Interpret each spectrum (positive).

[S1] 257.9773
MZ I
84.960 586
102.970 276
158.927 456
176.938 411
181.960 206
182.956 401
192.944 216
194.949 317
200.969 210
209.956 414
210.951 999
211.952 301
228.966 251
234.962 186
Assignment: Reads as inorganic or metal-containing ion. Estimated probability 0.65. tR 0.2 min.

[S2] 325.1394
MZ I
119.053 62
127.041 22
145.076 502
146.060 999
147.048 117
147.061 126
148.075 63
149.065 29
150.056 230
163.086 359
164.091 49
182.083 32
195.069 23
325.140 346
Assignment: Ion C15H21N2O6+, likely [M+H]+ of C15H20N2O6; structure open. Likely class: Organooxygen compounds. A better scan would help confirm this. Estimated probability 0.92. tR 0.4 min.
Peak formulas, by exact mass: 325.140 = C15H21N2O6+ (precursor) | 163.086 = C9H11N2O+ | 150.056 = C8H8NO2+ | 148.075 = C9H10NO+ | 146.060 = C9H8NO+ | 145.076 = C9H9N2+
Possible structures for C15H20N2O6 [M+H]+ (probability): Cc1ccc2nc(COC3OC(CO)C(O)C(O)C3O)[nH]c2c1 (in silico) (13%) | none of these (87%)

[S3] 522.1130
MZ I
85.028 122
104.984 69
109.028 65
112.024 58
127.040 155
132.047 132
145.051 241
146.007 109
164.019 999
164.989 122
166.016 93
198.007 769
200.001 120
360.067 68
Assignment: Precursor loses C12H20O10 to 198.007. By mass alone: 145.051 C7H5N4+, 109.028 C6H5O2+, 85.028 C4H5O2+. No confident formula. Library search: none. tR 0.5 min.

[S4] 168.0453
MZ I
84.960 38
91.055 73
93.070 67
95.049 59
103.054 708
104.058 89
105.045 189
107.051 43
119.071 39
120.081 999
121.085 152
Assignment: By mass alone: 103.054 C8H7+, 93.070 C7H9+. No confident formula. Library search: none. tR 0.5 min.

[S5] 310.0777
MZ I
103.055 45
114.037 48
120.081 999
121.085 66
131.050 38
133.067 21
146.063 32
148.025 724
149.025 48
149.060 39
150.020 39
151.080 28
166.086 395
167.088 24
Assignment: Precursor loses C6H10O5 to 148.025. Candidate ion formulas, none certain: C11H20NO5S2+ (score 0.22, explains 66%). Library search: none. tR 0.5 min.

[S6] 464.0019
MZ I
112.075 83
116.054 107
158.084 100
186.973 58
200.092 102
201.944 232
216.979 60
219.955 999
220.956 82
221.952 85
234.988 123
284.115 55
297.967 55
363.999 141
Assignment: Reads as inorganic or metal-containing ion. Estimated probability 0.80. tR 0.6 min.

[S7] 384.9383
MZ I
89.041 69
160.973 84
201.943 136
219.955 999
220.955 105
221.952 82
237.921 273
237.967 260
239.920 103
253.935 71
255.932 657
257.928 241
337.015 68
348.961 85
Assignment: Reads as inorganic or metal-containing ion. Estimated probability 0.80. tR 1.6 min.

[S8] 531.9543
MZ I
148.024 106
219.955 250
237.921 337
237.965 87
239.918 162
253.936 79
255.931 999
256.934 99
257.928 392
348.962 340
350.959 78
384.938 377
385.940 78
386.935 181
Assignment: Reads as inorganic or metal-containing ion. Estimated probability 0.80. tR 1.6 min.

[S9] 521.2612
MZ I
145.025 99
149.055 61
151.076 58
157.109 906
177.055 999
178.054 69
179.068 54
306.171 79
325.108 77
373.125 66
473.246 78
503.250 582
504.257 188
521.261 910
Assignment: Precursor loses H2O to 503.250. By mass alone: 157.109 C6H13N4O+, 151.076 C9H11O2+. No confident formula. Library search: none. tR 2.2 min.

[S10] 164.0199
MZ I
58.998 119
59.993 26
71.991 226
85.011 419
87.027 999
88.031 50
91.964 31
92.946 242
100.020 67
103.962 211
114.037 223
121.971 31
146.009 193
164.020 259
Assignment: Ion C5H10NOS2+, likely [M+H]+ of C5H9NOS2; structure open. Estimated probability 0.86. tR 2.3 min.
Peak formulas, by exact mass: 164.020 = C5H10NOS2+ (precursor) | 146.009 = C5H8NS2+ (H2O lost) | 114.037 = C5H8NS+ (H2OS lost) | 103.962 = C2H2NS2+ (C3H8O lost) | 92.946 = CHOS2+ (C4H9N lost) | 87.027 = C4H7S+ (CH3NOS lost) | 85.011 = C4H5S+ (CH5NOS lost) | 71.991 = C2H2NS+ (C3H8OS lost)

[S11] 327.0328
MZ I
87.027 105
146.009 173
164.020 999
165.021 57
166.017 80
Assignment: Possibly a dimer of the ion at 164.020. No confident formula. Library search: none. tR 2.3 min.

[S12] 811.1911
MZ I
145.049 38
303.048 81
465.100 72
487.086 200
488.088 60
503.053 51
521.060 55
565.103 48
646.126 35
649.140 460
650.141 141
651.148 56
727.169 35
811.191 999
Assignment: Ion C33H40NaO22+, likely [M+Na]+ of C33H40O22; structure open. Likely class: Flavonoids. Estimated probability 0.91. tR 2.8 min.
Peak formulas, by exact mass: 811.191 = C33H40NaO22+ (precursor) | 727.169 = C29H36NaO20+ (C4H4O2 lost) | 649.140 = C29H29O17+ | 521.060 = C13H22NaO20+ | 487.086 = C23H19O12+ | 465.100 = C19H22NaO12+ | 303.048 = C13H12NaO7+ | 145.049 = C6H9O4+
Possible structures for C33H40O22 [M+Na]+ (probability): O=c1c(OC2OC(CO)C(O)C(O)C2O)c(-c2ccc(O)c(O)c2)oc2cc(OC3OC(COC4OC(CO)C(O)C(O)C4O)C(O)C(O)C3O)cc(O)c12 (6%) | O=c1cc2oc(-c3cc(O)c(O)c(OC4OC(CO)C(O)C(O)C4O)c3)c(OC3OC(CO)C(O)C(O)C3O)cc-2c(OC2OC(CO)C(O)C(O)C2O)c1 (5%) | none of these (89%)

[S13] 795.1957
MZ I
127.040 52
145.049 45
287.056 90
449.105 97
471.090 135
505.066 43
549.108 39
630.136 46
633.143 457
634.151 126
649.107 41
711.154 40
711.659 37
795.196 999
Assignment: Ion C33H40NaO21+, likely [M+Na]+ of C33H40O21; structure open. Estimated probability 0.81. tR 2.9 min.
Peak formulas, by exact mass: 795.196 = C33H40NaO21+ (precursor) | 633.143 = C27H30NaO16+ | 471.090 = C21H20NaO11+ | 449.105 = C19H22NaO11+ | 145.049 = C6H9O4+ | 127.040 = C6H7O3+

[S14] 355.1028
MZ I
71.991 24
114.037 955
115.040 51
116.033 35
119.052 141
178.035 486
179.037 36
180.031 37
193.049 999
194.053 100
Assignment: Best ion formula, uncertain: C16H19O9+. Much of the strong signal is not assigned to this ion. tR 3.2 min.

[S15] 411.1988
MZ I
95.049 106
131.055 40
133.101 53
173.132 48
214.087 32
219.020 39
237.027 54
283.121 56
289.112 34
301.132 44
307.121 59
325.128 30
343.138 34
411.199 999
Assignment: Best ion formula, uncertain: C19H32NaO8+. This ion alone may not settle the call. tR 3.3 min.

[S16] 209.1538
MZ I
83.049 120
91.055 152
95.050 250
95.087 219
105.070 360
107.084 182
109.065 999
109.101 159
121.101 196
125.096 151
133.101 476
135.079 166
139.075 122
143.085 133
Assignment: Ion C13H21O2+, likely [M+H]+ of C13H20O2; structure open. Estimated probability 0.83. tR 3.3 min.
Peak formulas, by exact mass: 143.085 = C11H11+ (C2H10O2 lost) | 139.075 = C8H11O2+ (C5H10 lost) | 133.101 = C10H13+ (C3H8O2 lost) | 125.096 = C8H13O+ (C5H8O lost) | 121.101 = C9H13+ (C4H8O2 lost) | 109.101 = C8H13+ | 109.065 = C7H9O+ | 105.070 = C8H9+ | 95.050 = C6H7O+ | 91.055 = C7H7+ | 83.049 = C5H7O+

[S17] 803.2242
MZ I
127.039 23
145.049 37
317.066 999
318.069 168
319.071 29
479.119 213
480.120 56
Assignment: Tentatively Isorhamnetin 3-gentiobioside-7-glucoside, COc1cc(-c2oc3cc(OC4OC(CO)C(O)C(O)C4O)cc(O)c3c(=O)c2OC2OC(COC3OC(CO)C(O)C(O)C3O)C(O)C(O)C2O)ccc1O or a related isomer (C34H42O22, [M+H]+). Likely class: Flavonoids. Estimated probability 0.53. tR 3.4 min.
Peak formulas, by exact mass: 479.119 = C22H23O12+ | 317.066 = C16H13O7+
Possible structures for C34H42O22 [M+H]+ (probability): COc1cc(-c2oc3cc(OC4OC(COC5OC(CO)C(O)C(O)C5O)C(O)C(O)C4O)cc(O)c3c(=O)c2OC2OC(CO)C(O)C(O)C2O)ccc1O (21%) | Brassicoside, COc1cc(-c2oc3cc(OC4OC(CO)C(O)C(O)C4O)cc(O)c3c(=O)c2OC2OC(CO)C(O)C(O)C2OC2OC(CO)C(O)C(O)C2O)ccc1O (5%) | COc1cc(-c2oc3cc(OC4OC(CO)C(O)C(O)C4OC4OC(CO)C(O)C(O)C4O)cc(O)c3c(=O)c2OC2OC(CO)C(O)C(O)C2O)ccc1O (in silico) (5%) | Isorhamnetin 3-gentiobioside-7-glucoside, COc1cc(-c2oc3cc(OC4OC(CO)C(O)C(O)C4O)cc(O)c3c(=O)c2OC2OC(COC3OC(CO)C(O)C(O)C3O)C(O)C(O)C2O)ccc1O (4%) | none of these (65%)

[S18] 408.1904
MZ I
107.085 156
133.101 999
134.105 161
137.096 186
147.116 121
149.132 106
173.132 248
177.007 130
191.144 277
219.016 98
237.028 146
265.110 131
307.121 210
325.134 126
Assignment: By mass alone: 173.132 C13H17+, 149.132 C11H17+, 137.096 C9H13O+, 107.085 C8H11+. No confident formula. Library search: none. tR 3.4 min.

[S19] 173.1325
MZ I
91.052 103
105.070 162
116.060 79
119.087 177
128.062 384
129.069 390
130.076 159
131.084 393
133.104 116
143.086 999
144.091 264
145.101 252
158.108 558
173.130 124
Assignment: Best ion formula, uncertain: C13H17+. Possibly formed in the source. tR 3.4 min.

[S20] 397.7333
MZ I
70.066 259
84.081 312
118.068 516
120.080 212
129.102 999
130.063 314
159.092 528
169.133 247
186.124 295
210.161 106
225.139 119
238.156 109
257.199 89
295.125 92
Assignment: By mass alone: 169.133 C9H17N2O+, 159.092 C10H11N2+, 84.081 C5H10N+. Commonly read as 159.092 (tryptophan immonium), 84.081 (lysine or pipecolate immonium), though other structures fit. No confident formula. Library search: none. tR 3.5 min.

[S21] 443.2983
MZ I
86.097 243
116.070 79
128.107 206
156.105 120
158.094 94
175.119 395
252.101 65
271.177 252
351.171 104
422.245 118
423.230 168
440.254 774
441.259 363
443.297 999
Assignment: Ion C20H39N6O5+, likely [M+H]+ of C20H38N6O5; structure open. tR 3.5 min.

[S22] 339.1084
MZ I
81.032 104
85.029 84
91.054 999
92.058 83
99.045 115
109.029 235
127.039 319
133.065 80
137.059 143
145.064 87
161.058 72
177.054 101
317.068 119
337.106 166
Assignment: Best ion formula, uncertain: C16H19O8+. A better scan would help confirm this. Estimated probability 0.76. tR 3.6 min.
Peak formulas, by exact mass: 177.054 = C10H9O3+ | 145.064 = C10H9O+ | 133.065 = C9H9O+ | 127.039 = C6H7O3+ | 109.029 = C6H5O2+ | 99.045 = C5H7O2+ | 91.054 = C7H7+ | 85.029 = C4H5O2+
Possible structures for C16H20O9 [M+H-H2O]+ (probability): HY-N2723, COc1cc(C=CC(=O)OCC2OC(O)C(O)C(O)C2O)ccc1O (14%) | Feruloyl Hexoside, COc1cc(C=CC(=O)OC2OC(CO)C(O)C(O)C2O)ccc1O (10%) | none of these (76%)

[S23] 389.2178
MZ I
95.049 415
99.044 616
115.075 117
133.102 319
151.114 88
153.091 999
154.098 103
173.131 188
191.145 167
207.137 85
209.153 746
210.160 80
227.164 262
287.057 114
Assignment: Ion C19H33O8+, likely [M+H]+ of C19H32O8; structure open. Estimated probability 0.88. tR 3.7 min.
Peak formulas, by exact mass: 227.164 = C13H23O3+ | 209.153 = C13H21O2+ | 153.091 = C9H13O2+ | 115.075 = C6H11O2+ | 99.044 = C5H7O2+ | 95.049 = C6H7O+

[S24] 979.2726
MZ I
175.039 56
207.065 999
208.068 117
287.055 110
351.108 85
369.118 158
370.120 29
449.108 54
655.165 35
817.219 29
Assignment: Tentatively COc1cc(C=CC(=O)OC2C(OC3C(Oc4c(-c5ccc(O)cc5)oc5cc(OC6OC(CO)C(O)C(O)C6O)cc(O)c5c4=O)OC(CO)C(O)C3O)OC(CO)C(O)C2O)cc(OC)c1O or a related isomer (C44H50O25, [M+H]+). Likely class: Flavonoids. Estimated probability 0.53. tR 3.7 min.
Peak formulas, by exact mass: 449.108 = C21H21O11+ | 369.118 = C17H21O9+ | 351.108 = C17H19O8+ | 287.055 = C15H11O6+ | 207.065 = C11H11O4+ | 175.039 = C10H7O3+
Possible structures for C44H50O25 [M+H]+ (probability): COc1cc(C=CC(=O)OC2C(OC3C(Oc4c(-c5ccc(O)cc5)oc5cc(OC6OC(CO)C(O)C(O)C6O)cc(O)c5c4=O)OC(CO)C(O)C3O)OC(CO)C(O)C2O)cc(OC)c1O (11%) | COc1cc(C=CC(=O)OC2C(Oc3c(-c4ccc(O)cc4)oc4cc(OC5OC(CO)C(O)C(O)C5OC5OC(CO)C(O)C(O)C5O)cc(O)c4c3=O)OC(CO)C(O)C2O)cc(OC)c1O (10%) | COc1cc(C=CC(=O)OCC2OC(OC3C(Oc4c(-c5ccc(O)cc5)oc5cc(OC6OC(CO)C(O)C(O)C6O)cc(O)c5c4=O)OC(CO)C(O)C3O)C(O)C(O)C2O)cc(OC)c1O (4%) | none of these (75%)

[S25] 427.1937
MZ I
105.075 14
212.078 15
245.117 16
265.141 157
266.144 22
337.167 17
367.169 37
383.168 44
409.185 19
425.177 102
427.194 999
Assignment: Precursor loses C6H10O5 to 265.141. No confident formula. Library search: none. tR 3.8 min.

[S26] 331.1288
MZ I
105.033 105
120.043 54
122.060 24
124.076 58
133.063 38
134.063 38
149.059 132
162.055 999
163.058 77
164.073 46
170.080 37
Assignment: By mass alone: 124.076 C7H10NO+, 105.033 C7H5O+. No confident formula. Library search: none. tR 4.0 min.

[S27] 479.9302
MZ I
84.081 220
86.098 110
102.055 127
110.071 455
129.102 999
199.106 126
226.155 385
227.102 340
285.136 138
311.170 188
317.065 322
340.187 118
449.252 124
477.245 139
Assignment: By mass alone: 102.055 C4H8NO2+, 84.081 C5H10N+. Commonly read as 84.081 (lysine or pipecolate immonium), though other structures fit. No confident formula. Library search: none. tR 4.0 min.

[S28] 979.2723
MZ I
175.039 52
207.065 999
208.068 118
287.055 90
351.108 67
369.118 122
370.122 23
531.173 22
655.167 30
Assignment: Tentatively COc1cc(C=CC(=O)OC2C(OC3C(Oc4c(-c5ccc(O)cc5)oc5cc(OC6OC(CO)C(O)C(O)C6O)cc(O)c5c4=O)OC(CO)C(O)C3O)OC(CO)C(O)C2O)cc(OC)c1O or a related isomer (C44H50O25, [M+H]+). Likely class: Flavonoids. Estimated probability 0.53. tR 4.1 min.
Peak formulas, by exact mass: 369.118 = C17H21O9+ | 351.108 = C17H19O8+ | 287.055 = C15H11O6+ | 207.065 = C11H11O4+ | 175.039 = C10H7O3+
Possible structures for C44H50O25 [M+H]+ (probability): COc1cc(C=CC(=O)OC2C(OC3C(Oc4c(-c5ccc(O)cc5)oc5cc(OC6OC(CO)C(O)C(O)C6O)cc(O)c5c4=O)OC(CO)C(O)C3O)OC(CO)C(O)C2O)cc(OC)c1O (10%) | COc1cc(C=CC(=O)OC2C(Oc3c(-c4ccc(O)cc4)oc4cc(OC5OC(CO)C(O)C(O)C5OC5OC(CO)C(O)C(O)C5O)cc(O)c4c3=O)OC(CO)C(O)C2O)cc(OC)c1O (10%) | COc1cc(C=CC(=O)OCC2OC(OC3C(Oc4c(-c5ccc(O)cc5)oc5cc(OC6OC(CO)C(O)C(O)C6O)cc(O)c5c4=O)OC(CO)C(O)C3O)C(O)C(O)C2O)cc(OC)c1O (4%) | none of these (76%)

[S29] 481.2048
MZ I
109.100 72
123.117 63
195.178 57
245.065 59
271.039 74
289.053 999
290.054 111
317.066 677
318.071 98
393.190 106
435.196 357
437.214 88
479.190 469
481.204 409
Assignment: Ion formula C22H34NaO10+; adduct and structure open. A better scan would help confirm this. tR 4.2 min.

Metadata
Source given for the study: food metagenome
MS platform: maXis
Study design: Untargeted LC-MS/MS foodomics survey of many different foods (plants, meats, fish, teas, nuts) extracted with ethanol. Each sample is a different food item, so the design is a catalogue of food types rather than an intervention.
Food type: Lettuce_arugula_raw
Method: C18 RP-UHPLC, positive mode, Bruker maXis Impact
Extract: ethanol
Material: Garden Arugula (from seed)
Setting: food
Title: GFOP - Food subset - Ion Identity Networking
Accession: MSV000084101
